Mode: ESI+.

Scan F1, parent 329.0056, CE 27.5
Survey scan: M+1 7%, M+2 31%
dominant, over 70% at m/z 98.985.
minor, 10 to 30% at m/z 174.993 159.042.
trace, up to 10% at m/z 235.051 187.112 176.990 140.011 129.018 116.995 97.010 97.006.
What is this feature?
Tentative composition C9H19Cl3O4P+. The selected precursor is its M+2 isotope peak. Retention time: 284 s.

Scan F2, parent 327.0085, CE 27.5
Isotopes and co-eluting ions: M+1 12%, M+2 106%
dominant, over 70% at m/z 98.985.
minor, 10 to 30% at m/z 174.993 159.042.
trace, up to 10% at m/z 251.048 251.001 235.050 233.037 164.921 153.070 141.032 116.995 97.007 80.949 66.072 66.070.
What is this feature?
Tentative composition C9H19Cl3O4P+. Retention time: 284 s.

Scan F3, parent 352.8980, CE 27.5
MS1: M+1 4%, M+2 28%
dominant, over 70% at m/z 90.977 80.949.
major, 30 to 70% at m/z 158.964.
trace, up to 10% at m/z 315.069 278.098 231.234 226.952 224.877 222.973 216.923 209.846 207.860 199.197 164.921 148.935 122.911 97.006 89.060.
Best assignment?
Likely inorganic or metal-containing ion. (p = 0.80). Retention time: 284 s.

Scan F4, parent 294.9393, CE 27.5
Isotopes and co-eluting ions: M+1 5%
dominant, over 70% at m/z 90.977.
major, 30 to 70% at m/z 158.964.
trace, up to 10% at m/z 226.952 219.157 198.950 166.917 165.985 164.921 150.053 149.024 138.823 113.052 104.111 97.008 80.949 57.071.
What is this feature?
Likely inorganic or metal-containing ion. (p = 0.80). Retention time: 284 s.

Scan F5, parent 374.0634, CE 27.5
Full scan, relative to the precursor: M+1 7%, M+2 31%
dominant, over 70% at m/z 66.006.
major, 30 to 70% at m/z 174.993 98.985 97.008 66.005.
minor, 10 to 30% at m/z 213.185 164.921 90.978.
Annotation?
Likely inorganic or metal-containing ion. A better scan would help confirm this. (p = 0.78). Retention time: 284 s.

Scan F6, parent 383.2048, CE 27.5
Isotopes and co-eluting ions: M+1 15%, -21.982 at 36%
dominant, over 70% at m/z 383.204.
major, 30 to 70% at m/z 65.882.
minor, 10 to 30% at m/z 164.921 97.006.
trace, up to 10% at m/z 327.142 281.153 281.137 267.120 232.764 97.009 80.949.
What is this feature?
Ion formula C18H32NaO7+; adduct and structure open. A better scan would help confirm this. Retention time: 285 s.

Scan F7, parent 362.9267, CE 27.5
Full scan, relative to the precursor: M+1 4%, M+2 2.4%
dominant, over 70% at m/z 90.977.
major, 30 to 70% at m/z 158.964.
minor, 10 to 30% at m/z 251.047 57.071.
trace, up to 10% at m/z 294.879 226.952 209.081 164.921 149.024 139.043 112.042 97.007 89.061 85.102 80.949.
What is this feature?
Likely salt cluster ion: C5H5O10Na6+. (p = 0.94). Retention time: 286 s.

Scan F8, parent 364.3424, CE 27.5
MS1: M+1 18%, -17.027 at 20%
dominant, over 70% at m/z 151.097 [C6H15O4+] 89.060.
major, 30 to 70% at m/z 306.852 90.977.
minor, 10 to 30% at m/z 251.049 164.921 158.964 149.023 133.086 107.071 [C4H11O3+] 97.007 85.102 [C6H13+] 73.029 [C3H5O2+] 57.071 [C4H9+].
trace, up to 10% at m/z 159.968 91.981 82.946 80.949.
Annotation?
Tentatively 2-[2-(2-tetradecoxyethoxy)ethoxy]ethanol, CCCCCCCCCCCCCCOCCOCCOCCO or a related isomer (C20H42O4, [M+NH4]+). (p = 0.60). Retention time: 286 s.
Chance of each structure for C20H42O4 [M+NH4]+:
  60% 2-[2-(2-tetradecoxyethoxy)ethoxy]ethanol, CCCCCCCCCCCCCCOCCOCCOCCO
  40% something else

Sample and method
Mass spectrometer: Thermo Q Exactive Orbitrap
Study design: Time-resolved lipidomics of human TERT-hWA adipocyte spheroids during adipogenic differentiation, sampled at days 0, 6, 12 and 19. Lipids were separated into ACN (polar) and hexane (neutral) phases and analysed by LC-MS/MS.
Run details: method: ACN phase; reversed phase C18; positive mode; run type: blank
Study: Time-resolved lipidomics analysis of TERT-hWA adipocytes upon differentiation
